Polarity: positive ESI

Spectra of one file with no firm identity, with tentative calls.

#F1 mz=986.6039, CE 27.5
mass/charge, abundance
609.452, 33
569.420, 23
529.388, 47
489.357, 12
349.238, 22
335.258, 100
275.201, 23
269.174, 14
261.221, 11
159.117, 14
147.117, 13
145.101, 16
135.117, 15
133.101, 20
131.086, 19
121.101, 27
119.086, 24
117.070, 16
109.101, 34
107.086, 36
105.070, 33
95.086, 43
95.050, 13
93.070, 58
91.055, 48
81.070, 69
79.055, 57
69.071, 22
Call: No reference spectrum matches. No confident formula. Small ions: 159.117 C12H15+, 147.117 C11H15+, 145.101 C11H13+, 135.117 C10H15+, 133.101 C10H13+, 131.086 C10H11+, 121.101 C9H13+, 119.086 C9H11+, 117.070 C9H9+, 109.101 C8H13+, 107.086 C8H11+, 105.070 C8H9+, 95.086 C7H11+, 95.050 C6H7O+, 93.070 C7H9+, 91.055 C7H7+, 81.070 C6H9+, 79.055 C6H7+. Commonly read as 91.055 (benzyl or tropylium), though other structures fit.

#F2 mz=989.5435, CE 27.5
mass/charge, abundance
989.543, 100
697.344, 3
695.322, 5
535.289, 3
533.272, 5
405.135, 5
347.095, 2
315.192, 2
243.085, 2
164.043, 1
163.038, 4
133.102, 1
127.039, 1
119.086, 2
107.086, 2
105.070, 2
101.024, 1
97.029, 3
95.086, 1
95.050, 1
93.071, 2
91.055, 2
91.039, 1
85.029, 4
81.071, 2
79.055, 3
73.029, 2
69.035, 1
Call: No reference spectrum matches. No confident formula. Small ions: 133.102 C10H13+, 127.039 C6H7O3+, 119.086 C9H11+, 105.070 C8H9+, 95.050 C6H7O+, 91.039 C3H7O3+, 85.029 C4H5O2+.

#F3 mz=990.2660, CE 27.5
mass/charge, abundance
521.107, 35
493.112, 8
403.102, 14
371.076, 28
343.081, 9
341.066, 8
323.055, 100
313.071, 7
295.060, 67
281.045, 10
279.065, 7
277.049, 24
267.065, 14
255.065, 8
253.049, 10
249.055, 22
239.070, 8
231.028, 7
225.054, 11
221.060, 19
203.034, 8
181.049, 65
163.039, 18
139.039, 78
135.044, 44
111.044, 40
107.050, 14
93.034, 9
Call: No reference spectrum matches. No confident formula. Small ions: 139.039 C7H7O3+, 111.044 C6H7O2+, 107.050 C7H7O+, 93.034 C6H5O+.

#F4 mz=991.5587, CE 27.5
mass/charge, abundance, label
991.559, 100, precursor
769.364, 1, 
697.340, 9, C33H54NaO14+
627.266, 1, C30H43O14+
535.286, 6, 
477.160, 1, C20H29O13+
463.141, 2, C17H28NaO13+
405.136, 8, 
365.107, 1, C12H22NaO11+
363.091, 1, C12H20NaO11+
347.095, 4, C12H20NaO10+
243.084, 2, C9H16NaO6+
185.043, 1, C6H10NaO5+
127.040, 1, C6H7O3+
107.086, 1, C8H11+
105.070, 2, C8H9+
101.024, 1, C4H5O3+
99.045, 1, C5H7O2+
97.029, 4, C5H5O2+
95.086, 1, C7H11+
93.070, 3, C7H9+
91.055, 2, C7H7+
91.040, 3, C3H7O3+
85.029, 4, C4H5O2+
81.071, 2, C6H9+
79.055, 2, C6H7+
73.029, 2, C3H5O2+
69.034, 2, C4H5O+
Call: Ion formula probably C51H84NaO17+.

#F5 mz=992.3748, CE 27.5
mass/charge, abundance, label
611.196, 6, C28H35O15+
407.134, 2, 
381.117, 20, C18H21O9+
313.143, 2, 
311.127, 3, 
299.127, 1, 
279.101, 3, 
231.086, 10, C10H15O6+
219.080, 1, 
177.054, 68, C10H9O3+
171.065, 77, C8H11O4+
163.075, 2, 
153.054, 2, 
149.060, 4, 
145.028, 31, C9H5O2+
137.060, 7, C8H9O2+
131.049, 1, 
129.055, 13, C6H9O3+
127.039, 6, C6H7O3+
117.034, 11, C8H5O+
111.044, 28, C6H7O2+
109.029, 5, C6H5O2+
97.029, 1, 
89.039, 4, C7H5+
87.045, 1, 
85.029, 100, C4H5O2+
83.050, 49, C5H7O+
81.034, 2, 
Call: C47H62NO22+; most likely C47H58O22 as [M+NH4]+. No structure assigned. Class: Lignan glycosides.

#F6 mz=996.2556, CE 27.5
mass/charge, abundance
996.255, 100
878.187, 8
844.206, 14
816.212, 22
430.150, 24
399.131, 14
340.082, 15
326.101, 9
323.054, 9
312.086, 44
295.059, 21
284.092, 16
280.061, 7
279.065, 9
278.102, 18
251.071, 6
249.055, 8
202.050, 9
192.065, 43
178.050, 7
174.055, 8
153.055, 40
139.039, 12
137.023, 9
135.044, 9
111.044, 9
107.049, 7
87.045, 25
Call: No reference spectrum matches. No confident formula. Small ions: 153.055 C8H9O3+, 139.039 C7H7O3+, 111.044 C6H7O2+, 107.049 C7H7O+, 87.045 C4H7O2+.

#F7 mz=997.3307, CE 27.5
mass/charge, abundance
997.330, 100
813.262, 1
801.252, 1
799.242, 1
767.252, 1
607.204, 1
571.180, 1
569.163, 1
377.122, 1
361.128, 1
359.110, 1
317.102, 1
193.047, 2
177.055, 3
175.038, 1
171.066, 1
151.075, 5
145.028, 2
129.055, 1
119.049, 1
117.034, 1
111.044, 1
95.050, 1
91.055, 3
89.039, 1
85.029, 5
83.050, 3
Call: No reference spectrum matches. No confident formula. Small ions: 171.066 C8H11O4+, 129.055 C6H9O3+, 111.044 C6H7O2+, 91.055 C7H7+, 85.029 C4H5O2+, 83.050 C5H7O+. Commonly read as 91.055 (benzyl or tropylium), though other structures fit.

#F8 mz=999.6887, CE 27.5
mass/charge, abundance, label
552.365, 5, 
512.342, 3, 
511.339, 100, C30H48NaO5+
467.349, 9, C29H48NaO3+
Call: Ion formula probably C60H96NaO10+.
